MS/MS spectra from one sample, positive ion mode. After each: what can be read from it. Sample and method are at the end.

{"spectrumId": "S1", "precMz": 714.4678, "z": "1+", "peaks": [[56.9972, 7, "C2HO2+"], [72.0442, 15, "C3H6NO+"], [105.1002, 7], [107.0487, 8, "C7H7O+ hydroxybenzyl"], [141.0659, 23, "C6H9N2O2+"], [159.0765, 98, "C6H11N2O3+"], [191.8849, 7], [219.1739, 11, "C15H23O+"], [307.1289, 31, "C15H19N2O5+"], [473.1920, 100, "C24H29N2O8+"], [529.2543, 16, "C28H37N2O8+"]]}
Interpretation: [M+NH4]+ of C40H60N2O8, probably Antioxidant 697, CC(C)(C)c1cc(CCC(=O)OCCNC(=O)C(=O)NCCOC(=O)CCc2cc(C(C)(C)C)c(O)c(C(C)(C)C)c2)cc(C(C)(C)C)c1O. Confidence 0.87. tR 3.3 min. CE 40.
Structure candidates for C40H60N2O8 [M+NH4]+, most likely first: Antioxidant 697, CC(C)(C)c1cc(CCC(=O)OCCNC(=O)C(=O)NCCOC(=O)CCc2cc(C(C)(C)C)c(O)c(C(C)(C)C)c2)cc(C(C)(C)C)c1O: 87%; something else: 13%

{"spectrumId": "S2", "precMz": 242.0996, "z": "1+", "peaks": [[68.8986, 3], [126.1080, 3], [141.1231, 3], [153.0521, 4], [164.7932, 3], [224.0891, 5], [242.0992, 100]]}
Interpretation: Tentatively pantothenic acid, CC(C)(CO)C(O)C(=O)NCCC(=O)O (C9H17NO5, [M+Na]+). tR 3.3 min. CE 40.

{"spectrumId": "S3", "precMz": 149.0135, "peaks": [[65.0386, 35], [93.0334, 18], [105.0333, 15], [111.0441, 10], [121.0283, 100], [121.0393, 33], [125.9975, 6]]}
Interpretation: No confident formula. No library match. The spectrum may be mixed. tR 3.3 min. CE 40.

{"spectrumId": "S4", "precMz": 219.1743, "peaks": [[55.0179, 6, "C3H3O+"], [55.0543, 8, "C4H7+"], [57.0699, 5, "C4H9+"], [71.0491, 35, "C4H7O+"], [73.0283, 12], [83.0491, 30, "C5H7O+"], [89.0595, 5], [90.0547, 10], [95.0489, 5, "C6H7O+"], [101.0232, 48], [101.0596, 23], [121.1012, 4, "C9H13+"], [133.1014, 4, "C10H13+"], [141.0008, 4], [161.1317, 5, "C12H17+"], [201.0751, 8], [203.1430, 25, "C14H19O+"], [219.1740, 100, "C15H23O+ (precursor)"]]}
Interpretation: Tentative composition C15H23O+. Confidence 0.64. The spectrum may be mixed. tR 3.3 min. CE 40.

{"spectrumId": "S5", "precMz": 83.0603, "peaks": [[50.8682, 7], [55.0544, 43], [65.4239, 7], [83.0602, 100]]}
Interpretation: Ion formula C4H7N2+; adduct and structure open. This scan alone may not settle the call. tR 3.4 min. CE 40.

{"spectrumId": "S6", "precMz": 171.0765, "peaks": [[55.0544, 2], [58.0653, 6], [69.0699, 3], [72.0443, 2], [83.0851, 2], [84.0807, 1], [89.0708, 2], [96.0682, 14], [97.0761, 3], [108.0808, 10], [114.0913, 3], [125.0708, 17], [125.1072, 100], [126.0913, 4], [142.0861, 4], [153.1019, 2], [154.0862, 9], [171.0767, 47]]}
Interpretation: Tentative composition C7H11N2O3+. The spectrum may be mixed. tR 3.5 min. CE 40.

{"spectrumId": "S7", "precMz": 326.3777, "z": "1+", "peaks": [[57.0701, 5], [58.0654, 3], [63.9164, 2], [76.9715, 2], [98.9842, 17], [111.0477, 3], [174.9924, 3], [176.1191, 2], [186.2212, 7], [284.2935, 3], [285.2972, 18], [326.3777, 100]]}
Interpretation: Tentative composition C22H48N+. tR 3.5 min. CE 40.

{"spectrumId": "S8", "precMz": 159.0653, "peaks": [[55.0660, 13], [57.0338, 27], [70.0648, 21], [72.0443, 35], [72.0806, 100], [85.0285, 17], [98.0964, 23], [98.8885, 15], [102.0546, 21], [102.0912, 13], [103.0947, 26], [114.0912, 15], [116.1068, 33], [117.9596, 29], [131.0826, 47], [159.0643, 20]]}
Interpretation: Low-mass fragments fit 102.0546 C4H8NO2+, 85.0285 C4H5O2+, 57.0338 C3H5O+. No confident formula. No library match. The spectrum may be mixed. tR 3.5 min. CE 40.

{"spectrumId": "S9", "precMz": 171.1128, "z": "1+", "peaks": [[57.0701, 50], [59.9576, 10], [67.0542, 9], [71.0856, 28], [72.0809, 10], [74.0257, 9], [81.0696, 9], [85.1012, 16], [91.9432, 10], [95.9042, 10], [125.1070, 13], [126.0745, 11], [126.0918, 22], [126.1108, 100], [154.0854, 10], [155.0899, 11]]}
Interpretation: Ion formula C8H15N2O2+; adduct and structure open. Some main peaks are unassigned, so the spectrum may be mixed. tR 3.5 min. CE 40.

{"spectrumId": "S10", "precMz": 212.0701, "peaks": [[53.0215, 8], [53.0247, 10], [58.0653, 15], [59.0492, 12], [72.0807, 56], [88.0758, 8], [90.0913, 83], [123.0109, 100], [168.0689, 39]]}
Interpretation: Low-mass fragments fit 90.0913 C4H12NO+, 88.0758 C4H10NO+, 72.0807 C4H10N+, 59.0492 C3H7O+, 58.0653 C3H8N+. No confident formula. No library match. The spectrum may be mixed. tR 3.5 min. CE 40.

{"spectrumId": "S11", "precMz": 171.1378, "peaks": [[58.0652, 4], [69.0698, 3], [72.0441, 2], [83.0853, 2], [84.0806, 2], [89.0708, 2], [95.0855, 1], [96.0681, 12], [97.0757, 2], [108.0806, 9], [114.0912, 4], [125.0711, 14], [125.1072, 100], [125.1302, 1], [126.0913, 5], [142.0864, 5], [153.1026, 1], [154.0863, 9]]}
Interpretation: Tentative composition C10H19O2+. The spectrum may be mixed. tR 3.5 min. CE 40.

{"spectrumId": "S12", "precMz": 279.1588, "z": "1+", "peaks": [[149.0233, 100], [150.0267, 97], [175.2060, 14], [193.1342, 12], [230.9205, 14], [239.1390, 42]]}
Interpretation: Likely formula C16H22O4 ([M+H]+, ion C16H23O4+). Some main peaks are unassigned, so the spectrum may be mixed. tR 3.5 min. CE 40.

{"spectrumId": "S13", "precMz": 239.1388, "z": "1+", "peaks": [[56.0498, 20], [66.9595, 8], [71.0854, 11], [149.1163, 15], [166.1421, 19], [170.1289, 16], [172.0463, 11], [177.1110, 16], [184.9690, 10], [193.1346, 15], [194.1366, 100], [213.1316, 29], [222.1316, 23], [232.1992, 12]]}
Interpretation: Low-mass fragments fit 170.1289 C8H16N3O+, 71.0854 C5H11+, 56.0498 C3H6N+. No confident formula. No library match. tR 3.5 min. CE 40.

{"spectrumId": "S14", "precMz": 86.0600, "peaks": [[63.9625, 1], [69.0333, 4, "C4H5O+"], [86.0599, 100, "C4H8NO+ (precursor)"]]}
Interpretation: Ion formula C4H8NO+; adduct and structure open. This scan alone may not settle the call. Confidence 0.98. tR 3.6 min. CE 40.

{"spectrumId": "S15", "precMz": 90.0913, "peaks": [[70.6003, 5], [72.0807, 100, "C4H10N+"], [73.0644, 9, "C4H9O+"], [90.0912, 73, "C4H12NO+ (precursor)"]]}
Interpretation: Likely formula C4H11NO ([M+H]+, ion C4H12NO+). Confidence 0.96. tR 3.7 min. CE 40.
Structure candidates for C4H11NO [M+H]+, most likely first: Dimethylethanolamine, CN(C)CCO: 21%; propan-2-yloxymethanamine, CC(C)OCN: 4%; 2-(ethylamino)ethanol, CCNCCO: 4%; something else: 71%

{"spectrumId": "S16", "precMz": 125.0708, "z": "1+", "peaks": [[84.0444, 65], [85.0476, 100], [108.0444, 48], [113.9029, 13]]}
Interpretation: Ion formula C6H9N2O+; adduct and structure open. Some main peaks are unassigned, so the spectrum may be mixed. tR 3.7 min. CE 40.

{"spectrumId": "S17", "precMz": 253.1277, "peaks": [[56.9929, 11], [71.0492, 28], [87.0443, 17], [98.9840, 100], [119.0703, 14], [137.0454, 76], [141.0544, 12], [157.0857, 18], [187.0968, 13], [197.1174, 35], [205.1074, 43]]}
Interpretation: Low-mass fragments fit 137.0454 C5H5N4O+, 119.0703 C5H11O3+, 87.0443 C4H7O2+, 71.0492 C4H7O+. No confident formula. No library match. tR 3.7 min. CE 40.

{"spectrumId": "S18", "precMz": 158.1538, "peaks": [[57.0700, 7, "C4H9+"], [58.0651, 8, "C3H8N+"], [69.0334, 2, "C4H5O+"], [70.0648, 2, "C4H8N+"], [72.0807, 11, "C4H10N+"], [75.9352, 6], [86.0594, 1, "C4H8NO+"], [88.0390, 1], [98.0596, 2], [98.0964, 3, "C6H12N+"], [102.0912, 20, "C5H12NO+"], [112.0756, 10], [114.0911, 27, "C6H12NO+"], [116.9616, 5], [134.9720, 4], [138.1802, 1], [140.0702, 2], [158.1538, 100, "C9H20NO+ (precursor)"]]}
Interpretation: Likely formula C9H19NO ([M+H]+, ion C9H20NO+). Confidence 0.88. tR 3.8 min. CE 40.

{"spectrumId": "S19", "precMz": 103.0865, "peaks": [[59.0604, 100, "C2H7N2+"], [86.0599, 35, "C4H8NO+"], [103.0871, 29, "C4H11N2O+ (precursor)"]]}
Interpretation: Likely formula C4H10N2O ([M+H]+, ion C4H11N2O+). Confidence 0.86. tR 3.8 min. CE 40.

{"spectrumId": "S20", "precMz": 88.0756, "z": "1+", "peaks": [[60.0443, 7, "C2H6NO+"], [71.0684, 8], [72.0442, 100, "C3H6NO+"]]}
Interpretation: Ion formula C4H10NO+; adduct and structure open. Possibly formed in the source. Confidence 1.00. tR 3.8 min. CE 40.

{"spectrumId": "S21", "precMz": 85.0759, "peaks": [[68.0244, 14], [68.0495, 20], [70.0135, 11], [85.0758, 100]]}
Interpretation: Likely formula C4H8N2 ([M+H]+, ion C4H9N2+). tR 3.8 min. CE 40.

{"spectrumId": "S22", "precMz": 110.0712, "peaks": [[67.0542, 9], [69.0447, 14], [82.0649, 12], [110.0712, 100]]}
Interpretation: Ion formula C5H8N3+; adduct and structure open. tR 3.8 min. CE 40.

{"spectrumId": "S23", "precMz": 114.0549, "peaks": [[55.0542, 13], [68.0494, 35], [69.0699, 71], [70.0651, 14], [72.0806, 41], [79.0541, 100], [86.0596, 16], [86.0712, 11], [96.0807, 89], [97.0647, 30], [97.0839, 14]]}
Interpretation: Likely formula C5H7NO2 ([M+H]+, ion C5H8NO2+). The spectrum may be mixed. tR 3.9 min. CE 40.

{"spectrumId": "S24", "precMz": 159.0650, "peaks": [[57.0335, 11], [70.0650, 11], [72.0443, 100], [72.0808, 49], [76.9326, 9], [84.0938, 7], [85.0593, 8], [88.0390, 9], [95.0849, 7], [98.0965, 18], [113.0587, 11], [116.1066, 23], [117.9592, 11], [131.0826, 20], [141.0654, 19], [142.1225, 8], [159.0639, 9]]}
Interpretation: Low-mass fragments fit 88.0390 C3H6NO2+, 57.0335 C3H5O+. No confident formula. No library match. The spectrum may be mixed. tR 3.9 min. CE 40.

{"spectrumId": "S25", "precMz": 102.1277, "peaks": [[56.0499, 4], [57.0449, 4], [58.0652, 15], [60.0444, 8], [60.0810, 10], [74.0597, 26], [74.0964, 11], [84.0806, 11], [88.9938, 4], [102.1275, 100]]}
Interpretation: Ion formula C6H16N+; adduct and structure open. This scan alone may not settle the call. The spectrum may be mixed. tR 3.9 min. CE 40.

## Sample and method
Acquired on: Thermo Q Exactive HF-X Orbitrap
Sample metadata: run type: pooled QC; method: data-dependent MS/MS, positive mode; material: Brain; chromatography: HILIC; SeQuant ZIC- pHILIC (150 x 2.1mm,5um)
Dataset: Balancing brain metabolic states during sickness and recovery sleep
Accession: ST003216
